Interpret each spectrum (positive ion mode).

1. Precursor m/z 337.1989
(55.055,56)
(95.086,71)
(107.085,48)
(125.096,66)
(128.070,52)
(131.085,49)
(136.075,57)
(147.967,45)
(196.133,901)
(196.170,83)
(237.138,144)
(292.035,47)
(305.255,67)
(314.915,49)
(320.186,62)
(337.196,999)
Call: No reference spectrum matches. No formula scored well. Low-mass fragments fit 131.085 C10H11+, 128.070 C6H10NO2+, 125.096 C8H13O+, 95.086 C7H11+. Retention time: 3.8 min.

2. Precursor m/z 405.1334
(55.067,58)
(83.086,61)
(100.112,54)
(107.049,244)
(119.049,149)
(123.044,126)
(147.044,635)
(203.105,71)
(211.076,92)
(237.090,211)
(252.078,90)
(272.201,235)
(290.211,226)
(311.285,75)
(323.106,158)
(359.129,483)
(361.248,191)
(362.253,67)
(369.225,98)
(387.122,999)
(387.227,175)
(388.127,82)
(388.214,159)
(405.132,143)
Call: Main product ions: 387.122 C24H19O5+, 147.044 C9H7O2+, 107.049 C7H7O+. Likely formula C24H20O6 ([M+H]+, ion C24H21O6+). (p = 0.82). Retention time: 3.8 min.

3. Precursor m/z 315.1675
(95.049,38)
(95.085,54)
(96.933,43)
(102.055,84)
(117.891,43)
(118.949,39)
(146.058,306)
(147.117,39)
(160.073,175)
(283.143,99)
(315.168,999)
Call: Likely formula C16H24N2O3 ([M+Na]+, ion C16H24N2NaO3+). (p = 0.74). Retention time: 3.9 min.
Ranked candidates for C16H24N2O3 [M+Na]+: Carteolol, CC(C)(C)NCC(O)COc1cccc2c1CCC(=O)N2 (35%) | not listed (65%)

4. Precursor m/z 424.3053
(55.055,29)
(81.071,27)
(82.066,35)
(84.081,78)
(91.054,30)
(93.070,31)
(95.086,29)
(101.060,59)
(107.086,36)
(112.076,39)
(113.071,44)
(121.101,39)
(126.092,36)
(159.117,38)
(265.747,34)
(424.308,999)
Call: Ion formula probably C24H42NO5+. (p = 0.60). Retention time: 4.0 min.

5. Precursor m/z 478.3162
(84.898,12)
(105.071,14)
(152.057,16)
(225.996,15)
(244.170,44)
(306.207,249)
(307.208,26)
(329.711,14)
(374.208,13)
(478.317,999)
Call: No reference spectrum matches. Ranked ion formulas (unconfirmed): C27H44NO6+ (score 0.55, explains 52%). Retention time: 4.1 min.

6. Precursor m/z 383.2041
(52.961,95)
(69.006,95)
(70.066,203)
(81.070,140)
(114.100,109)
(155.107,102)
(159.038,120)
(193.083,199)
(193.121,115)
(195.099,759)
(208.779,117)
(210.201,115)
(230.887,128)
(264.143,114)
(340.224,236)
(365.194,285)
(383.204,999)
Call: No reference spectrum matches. No formula scored well. Neutral losses: H2O to 365.194. Low-mass fragments fit 81.070 C6H9+, 70.066 C4H8N+. Retention time: 4.1 min.

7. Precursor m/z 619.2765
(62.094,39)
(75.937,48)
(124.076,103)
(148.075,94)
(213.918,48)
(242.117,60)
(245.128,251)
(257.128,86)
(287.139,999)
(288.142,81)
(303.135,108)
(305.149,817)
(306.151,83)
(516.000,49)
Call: Likely formula C33H38N4O8 ([M+H]+, ion C33H39N4O8+). Likely class: Tetrapyrroles and derivatives. A better scan would help confirm this. (p = 0.84). Retention time: 4.2 min.
Ranked candidates for C33H38N4O8 [M+H]+: C=CC1=C(C)C(Cc2[nH]c(C3c4[nH]c(CC5NC(=O)C(C)=C5CCO)c(C)c4C(=O)C3C(=O)O)c(CCC(=O)O)c2C)NC1=O (in silico) (16%) | not listed (84%)

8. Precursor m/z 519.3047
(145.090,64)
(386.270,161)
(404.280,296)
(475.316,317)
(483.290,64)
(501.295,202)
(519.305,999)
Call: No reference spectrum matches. No formula scored well. Neutral losses: H2O to 501.295, CO2 to 475.316. Retention time: 4.2 min.

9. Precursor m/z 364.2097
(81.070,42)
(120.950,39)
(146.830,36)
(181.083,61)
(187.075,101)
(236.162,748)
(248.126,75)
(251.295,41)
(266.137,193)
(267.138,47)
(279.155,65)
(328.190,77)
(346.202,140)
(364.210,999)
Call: Assigned ions: 266.137 C12H21NNaO4+, 248.126 C12H19NNaO3+, 236.162 C12H23NNaO2+, 187.075 C12H11O2+. Likely formula C18H31NO5 ([M+Na]+, ion C18H31NNaO5+). (p = 0.71). Retention time: 4.2 min.

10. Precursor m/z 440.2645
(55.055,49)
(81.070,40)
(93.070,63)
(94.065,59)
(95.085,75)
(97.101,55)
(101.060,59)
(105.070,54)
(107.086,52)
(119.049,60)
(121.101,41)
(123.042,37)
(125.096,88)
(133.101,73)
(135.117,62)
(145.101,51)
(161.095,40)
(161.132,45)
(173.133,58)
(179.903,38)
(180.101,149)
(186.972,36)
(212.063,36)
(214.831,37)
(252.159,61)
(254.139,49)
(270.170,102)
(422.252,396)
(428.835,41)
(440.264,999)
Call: Ion formula probably C23H38NO7+. (p = 0.69). Retention time: 4.4 min.

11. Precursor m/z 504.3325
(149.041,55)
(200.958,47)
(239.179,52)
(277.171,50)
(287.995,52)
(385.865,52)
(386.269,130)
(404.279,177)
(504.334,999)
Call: Ion formula probably C29H46NO6+. A better scan would help confirm this. (p = 0.87). Retention time: 4.4 min.

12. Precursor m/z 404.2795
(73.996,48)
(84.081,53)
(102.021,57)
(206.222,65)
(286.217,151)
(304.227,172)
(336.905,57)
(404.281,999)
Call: Main product ions: 304.227 C19H30NO2+, 286.217 C19H28NO+, 84.081 C5H10N+. Ion formula probably C24H38NO4+. (p = 0.83). Retention time: 4.5 min.
Ranked candidates for C24H37NO4 [M+H]+: CC(C)(C)OC(=O)N1CCC(CCCCc2ccc(C(=O)CCCO)cc2)CC1 (6%) | CC(C)(C)OC(=O)N1CC2C3CCCC3(C)CCC2C2(C)CC(CO)C(=O)C=C12 (3%) | CC(C)(C)OC(=O)N1CC2C(CCC3(C)C(CO)CCC23)C2(C)CCC(=O)C=C12 (3%) | not listed (88%)

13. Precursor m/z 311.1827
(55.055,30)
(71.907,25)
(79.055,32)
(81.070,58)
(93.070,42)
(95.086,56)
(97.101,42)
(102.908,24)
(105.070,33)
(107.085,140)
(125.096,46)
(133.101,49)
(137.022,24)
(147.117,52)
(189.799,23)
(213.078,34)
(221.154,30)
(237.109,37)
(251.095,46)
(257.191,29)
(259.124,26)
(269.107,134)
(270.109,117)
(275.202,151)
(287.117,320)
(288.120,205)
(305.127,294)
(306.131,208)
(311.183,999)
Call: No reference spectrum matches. No formula scored well. Low-mass fragments fit 147.117 C11H15+, 133.101 C10H13+, 125.096 C8H13O+, 107.085 C8H11+, 97.101 C7H13+, 95.086 C7H11+, 93.070 C7H9+, 81.070 C6H9+. Retention time: 4.5 min.

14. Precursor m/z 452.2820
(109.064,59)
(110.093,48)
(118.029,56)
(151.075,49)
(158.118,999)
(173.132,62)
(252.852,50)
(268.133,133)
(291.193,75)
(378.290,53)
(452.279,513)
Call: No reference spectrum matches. Ranked ion formulas (unconfirmed): C25H42NO4S+ (score 0.16, explains 53%). Low-mass fragments fit 173.132 C13H17+, 158.118 C8H16NO2+, 109.064 C7H9O+. Retention time: 4.8 min.

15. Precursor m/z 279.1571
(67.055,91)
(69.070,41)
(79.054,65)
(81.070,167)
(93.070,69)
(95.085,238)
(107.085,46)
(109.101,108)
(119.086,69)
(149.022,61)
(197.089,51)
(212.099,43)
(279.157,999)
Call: Ion formula probably C14H24NaO4+. (p = 0.56). Retention time: 4.8 min.

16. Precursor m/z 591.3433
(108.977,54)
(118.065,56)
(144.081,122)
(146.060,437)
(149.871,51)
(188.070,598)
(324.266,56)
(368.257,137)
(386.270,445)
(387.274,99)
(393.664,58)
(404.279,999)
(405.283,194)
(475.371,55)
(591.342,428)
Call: Main product ions: 404.279 C24H38NO4+, 386.270 C24H36NO3+, 188.070 C11H10NO2+, 146.060 C9H8NO+, 144.081 C10H10N+, 118.065 C8H8N+. Likely formula C35H46N2O6 ([M+H]+, ion C35H47N2O6+). (p = 0.74). Retention time: 4.9 min.

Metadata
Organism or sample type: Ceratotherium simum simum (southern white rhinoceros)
Instrument: Q Exactive
Sex: female
Method: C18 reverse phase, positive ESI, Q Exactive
Setting: zoo
Extract: methanol-water (1:1)
Material: feces
Health: healthy
Latitude and longitude as deposited: 32.88 N, 117.23 W
Project: SD Zoo - Rhino fecal samples 2019
Keywords: Rhino, fecal
